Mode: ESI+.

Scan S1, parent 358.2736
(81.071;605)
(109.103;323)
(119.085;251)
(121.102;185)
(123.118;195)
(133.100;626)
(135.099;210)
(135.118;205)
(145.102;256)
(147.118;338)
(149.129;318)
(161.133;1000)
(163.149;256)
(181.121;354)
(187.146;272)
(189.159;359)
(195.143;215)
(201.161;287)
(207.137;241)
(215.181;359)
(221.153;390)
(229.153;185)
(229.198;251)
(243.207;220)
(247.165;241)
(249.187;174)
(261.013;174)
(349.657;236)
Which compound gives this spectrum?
Ion formula probably C23H36NO2+. Eluted at 269 s.
Fragment ions: 81.071 = C6H9+ | 109.103 = C8H13+ | 119.085 = C9H11+ | 121.102 = C9H13+ | 123.118 = C9H15+ | 133.100 = C10H13+ | 135.118 = C10H15+ | 145.102 = C11H13+ | 147.118 = C11H15+ | 161.133 = C12H17+ | 163.149 = C12H19+ | 181.121 = C11H17O2+ | 187.146 = C14H19+ | 207.137 = C13H19O2+ | 215.181 = C16H23+ | 221.153 = C14H21O2+ | 249.187 = C16H25O2+

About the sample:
Sample origin: Homo sapiens
Instrument: impact
Preparation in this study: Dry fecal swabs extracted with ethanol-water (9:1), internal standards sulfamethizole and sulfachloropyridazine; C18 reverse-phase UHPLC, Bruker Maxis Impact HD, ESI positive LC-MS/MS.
Material: feces
Clinical group: healthy
Time: day 18
Extract: ethanol-water (9:1)
Method: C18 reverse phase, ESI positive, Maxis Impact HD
Data set: Malawi Legume Study
Accession: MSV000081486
